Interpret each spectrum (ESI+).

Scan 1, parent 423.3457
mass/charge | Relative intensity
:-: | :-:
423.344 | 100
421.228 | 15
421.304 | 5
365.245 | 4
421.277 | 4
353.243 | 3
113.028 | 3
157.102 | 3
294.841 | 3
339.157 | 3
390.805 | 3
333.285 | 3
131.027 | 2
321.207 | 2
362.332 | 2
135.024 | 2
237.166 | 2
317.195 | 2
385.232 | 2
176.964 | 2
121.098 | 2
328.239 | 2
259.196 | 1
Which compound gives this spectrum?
Best ion formula, uncertain: C24H48NaO4+. Another ion of the same compound would help confirm this. Retention time: 461 s.

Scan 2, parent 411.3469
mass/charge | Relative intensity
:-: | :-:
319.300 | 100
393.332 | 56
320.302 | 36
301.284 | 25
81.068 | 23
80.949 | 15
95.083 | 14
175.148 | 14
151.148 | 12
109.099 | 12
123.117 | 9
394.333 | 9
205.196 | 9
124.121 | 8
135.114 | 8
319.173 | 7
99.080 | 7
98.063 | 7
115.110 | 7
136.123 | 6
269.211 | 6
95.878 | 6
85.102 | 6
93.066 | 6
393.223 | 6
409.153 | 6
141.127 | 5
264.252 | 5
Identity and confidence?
A weak lead: MG 22:2, C25H46O4, [M+H]+. Retention time: 467 s.

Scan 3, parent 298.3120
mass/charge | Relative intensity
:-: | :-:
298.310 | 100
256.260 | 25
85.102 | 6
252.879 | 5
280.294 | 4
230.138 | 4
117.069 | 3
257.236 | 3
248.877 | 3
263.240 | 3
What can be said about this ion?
Best ion formula, uncertain: C19H40NO+. Retention time: 468 s.

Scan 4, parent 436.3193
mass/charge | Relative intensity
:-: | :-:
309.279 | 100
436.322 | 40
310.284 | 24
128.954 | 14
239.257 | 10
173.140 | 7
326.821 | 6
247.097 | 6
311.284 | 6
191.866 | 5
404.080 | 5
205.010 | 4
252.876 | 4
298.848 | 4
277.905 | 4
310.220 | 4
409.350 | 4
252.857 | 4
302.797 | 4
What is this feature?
Ranked ion formulas (unconfirmed): C22H47NO5P+ (score 0.14, explains 39%). Retention time: 477 s.

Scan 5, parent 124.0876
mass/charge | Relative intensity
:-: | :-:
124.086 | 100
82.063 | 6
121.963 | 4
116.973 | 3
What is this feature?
Best ion formula, uncertain: C6H10N3+. Retention time: 478 s.

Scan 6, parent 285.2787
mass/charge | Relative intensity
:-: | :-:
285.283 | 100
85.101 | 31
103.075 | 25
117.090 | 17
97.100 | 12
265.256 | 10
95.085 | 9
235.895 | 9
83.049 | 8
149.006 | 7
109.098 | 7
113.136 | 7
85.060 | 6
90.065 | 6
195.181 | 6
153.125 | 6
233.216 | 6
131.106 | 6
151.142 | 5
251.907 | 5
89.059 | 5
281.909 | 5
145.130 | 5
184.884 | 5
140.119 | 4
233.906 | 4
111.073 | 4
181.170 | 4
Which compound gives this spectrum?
Ranked ion formulas (unconfirmed): C18H37O2+ (score 0.48, explains 44%). Low-mass fragments fit 97.100 C7H13+, 89.059 C4H9O2+, 85.101 C6H13+. Retention time: 481 s.

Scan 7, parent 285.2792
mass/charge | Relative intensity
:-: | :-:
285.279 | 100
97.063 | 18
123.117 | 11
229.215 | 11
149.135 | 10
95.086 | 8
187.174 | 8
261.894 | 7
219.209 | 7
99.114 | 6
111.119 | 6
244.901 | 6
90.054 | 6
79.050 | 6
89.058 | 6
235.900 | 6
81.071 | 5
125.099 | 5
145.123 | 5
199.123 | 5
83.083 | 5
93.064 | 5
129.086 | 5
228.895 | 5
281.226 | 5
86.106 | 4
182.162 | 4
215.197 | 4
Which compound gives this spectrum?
C18H37O2+; most likely C18H36O2 as [M+H]+. No structure assigned. Retention time: 483 s.

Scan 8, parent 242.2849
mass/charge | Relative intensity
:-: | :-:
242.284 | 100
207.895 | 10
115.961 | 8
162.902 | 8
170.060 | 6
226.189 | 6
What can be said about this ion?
Composition C16H36N+; not identified further. Retention time: 491 s.

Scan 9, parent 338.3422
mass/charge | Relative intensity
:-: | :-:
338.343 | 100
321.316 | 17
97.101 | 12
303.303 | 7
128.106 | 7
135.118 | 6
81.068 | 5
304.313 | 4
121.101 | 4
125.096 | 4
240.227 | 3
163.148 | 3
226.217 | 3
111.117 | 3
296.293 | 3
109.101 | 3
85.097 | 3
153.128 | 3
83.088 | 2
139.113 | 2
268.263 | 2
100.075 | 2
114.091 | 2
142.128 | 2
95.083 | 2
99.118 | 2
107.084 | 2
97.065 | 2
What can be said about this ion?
A weak lead: FA 22:1 amide, C22H43NO, [M+H]+. Retention time: 495 s.
Peak formulas, by exact mass: m/z 338.343 C22H44NO+ precursor; m/z 321.316 C22H41O+; m/z 303.303 C22H39+; m/z 296.293 C19H38NO+; m/z 268.263 C17H34NO+; m/z 226.217 C14H28NO+; m/z 163.148 C12H19+; m/z 153.128 C10H17O+; m/z 135.118 C10H15+; m/z 128.106 C7H14NO+; m/z 125.096 C8H13O+; m/z 121.101 C9H13+; m/z 114.091 C6H12NO+; m/z 111.117 C8H15+; m/z 109.101 C8H13+; m/z 107.084 C8H11+; m/z 100.075 C5H10NO+; m/z 97.101 C7H13+; m/z 97.065 C6H9O+

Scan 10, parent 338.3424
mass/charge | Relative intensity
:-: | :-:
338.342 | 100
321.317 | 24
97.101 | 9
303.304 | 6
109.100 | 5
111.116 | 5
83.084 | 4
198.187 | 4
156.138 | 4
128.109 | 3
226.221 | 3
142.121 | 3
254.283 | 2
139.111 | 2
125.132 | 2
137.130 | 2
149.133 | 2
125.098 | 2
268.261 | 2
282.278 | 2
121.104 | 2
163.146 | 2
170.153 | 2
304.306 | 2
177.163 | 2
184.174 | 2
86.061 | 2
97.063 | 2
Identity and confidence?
Composition C22H44NO+; not identified further. Retention time: 497 s.

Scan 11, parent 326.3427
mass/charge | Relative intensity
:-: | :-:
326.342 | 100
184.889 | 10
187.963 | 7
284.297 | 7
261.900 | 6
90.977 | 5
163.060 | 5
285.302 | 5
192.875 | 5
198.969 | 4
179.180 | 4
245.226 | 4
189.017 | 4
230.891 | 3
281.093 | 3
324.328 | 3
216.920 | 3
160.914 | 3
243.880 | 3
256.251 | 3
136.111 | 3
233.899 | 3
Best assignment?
Best ion formula, uncertain: C21H44NO+. A better scan would help confirm this. Retention time: 499 s.

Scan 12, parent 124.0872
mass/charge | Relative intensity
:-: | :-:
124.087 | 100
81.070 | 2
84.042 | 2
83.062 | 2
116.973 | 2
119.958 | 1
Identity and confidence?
Composition C6H10N3+; not identified further. Retention time: 507 s.

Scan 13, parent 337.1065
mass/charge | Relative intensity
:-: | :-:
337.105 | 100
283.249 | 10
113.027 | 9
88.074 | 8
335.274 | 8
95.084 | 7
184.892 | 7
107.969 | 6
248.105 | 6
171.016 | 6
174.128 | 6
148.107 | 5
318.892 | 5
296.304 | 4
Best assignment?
Best ion formula, uncertain: C18H18NaO5+. A better scan would help confirm this. Retention time: 507 s.

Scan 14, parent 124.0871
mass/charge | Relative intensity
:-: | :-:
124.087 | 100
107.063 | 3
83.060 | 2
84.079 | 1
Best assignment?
Composition C6H10N3+; not identified further. Retention time: 510 s.
Peak formulas, by exact mass: m/z 124.087 C6H10N3+ precursor; m/z 84.079 C5H10N+; m/z 83.060 C4H7N2+

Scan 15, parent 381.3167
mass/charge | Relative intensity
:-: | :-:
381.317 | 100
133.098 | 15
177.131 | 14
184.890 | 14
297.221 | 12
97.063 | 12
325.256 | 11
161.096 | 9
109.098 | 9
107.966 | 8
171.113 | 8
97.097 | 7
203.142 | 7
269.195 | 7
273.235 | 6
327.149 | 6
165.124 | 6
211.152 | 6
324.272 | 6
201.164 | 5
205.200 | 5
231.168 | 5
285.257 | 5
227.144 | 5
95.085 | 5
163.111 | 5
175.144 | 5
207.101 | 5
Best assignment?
Best ion formula, uncertain: C27H41O+. A better scan would help confirm this. Retention time: 518 s.

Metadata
Organism or sample type: Homo sapiens
Instrument: impact
Clinical group: healthy
Extract: ethanol-water (9:1)
Method: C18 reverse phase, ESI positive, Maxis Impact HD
Material: feces
Time: day 12
Dataset: Malawi Legume Study
Tags: Stool, metabolomics
